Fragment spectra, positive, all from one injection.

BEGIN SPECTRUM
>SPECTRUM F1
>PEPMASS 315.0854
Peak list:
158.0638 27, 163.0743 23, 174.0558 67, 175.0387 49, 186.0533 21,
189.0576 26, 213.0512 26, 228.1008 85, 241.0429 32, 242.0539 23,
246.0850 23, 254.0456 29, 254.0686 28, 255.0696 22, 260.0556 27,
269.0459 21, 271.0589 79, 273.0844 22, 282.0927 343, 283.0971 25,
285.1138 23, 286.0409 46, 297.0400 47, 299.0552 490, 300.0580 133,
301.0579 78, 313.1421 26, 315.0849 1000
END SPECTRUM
Best ion formula, uncertain: C17H15O6+. Observed at 290 s.

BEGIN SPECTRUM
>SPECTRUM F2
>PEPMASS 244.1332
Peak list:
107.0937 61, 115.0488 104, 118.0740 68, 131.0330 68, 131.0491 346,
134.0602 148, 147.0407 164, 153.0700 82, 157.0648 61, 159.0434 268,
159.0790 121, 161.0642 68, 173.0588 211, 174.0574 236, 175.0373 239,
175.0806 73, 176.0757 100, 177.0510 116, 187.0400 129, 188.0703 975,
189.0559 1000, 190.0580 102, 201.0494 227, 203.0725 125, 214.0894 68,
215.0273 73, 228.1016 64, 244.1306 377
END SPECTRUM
Likely formula C15H17NO2 ([M+H]+, ion C15H18NO2+). Observed at 292 s.

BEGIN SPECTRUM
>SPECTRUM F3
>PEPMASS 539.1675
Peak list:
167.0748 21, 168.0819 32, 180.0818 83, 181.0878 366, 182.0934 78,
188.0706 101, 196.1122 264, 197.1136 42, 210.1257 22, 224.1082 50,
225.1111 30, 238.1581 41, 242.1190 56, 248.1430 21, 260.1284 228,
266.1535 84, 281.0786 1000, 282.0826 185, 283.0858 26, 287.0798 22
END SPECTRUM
Best ion formula, uncertain: C30H28NaO8+. This scan alone may not settle the call. Some main peaks are unassigned, so the spectrum may be mixed. Observed at 292 s.

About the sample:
Sample origin: Citrus sinensis
Instrument: maXis 4G
Preparation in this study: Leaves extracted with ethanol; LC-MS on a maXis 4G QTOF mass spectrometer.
Method: maXis 4G LC-MS
Extract: ethanol
Material: leaf
Dataset: UCR citrus survivor study orchard samples 2018
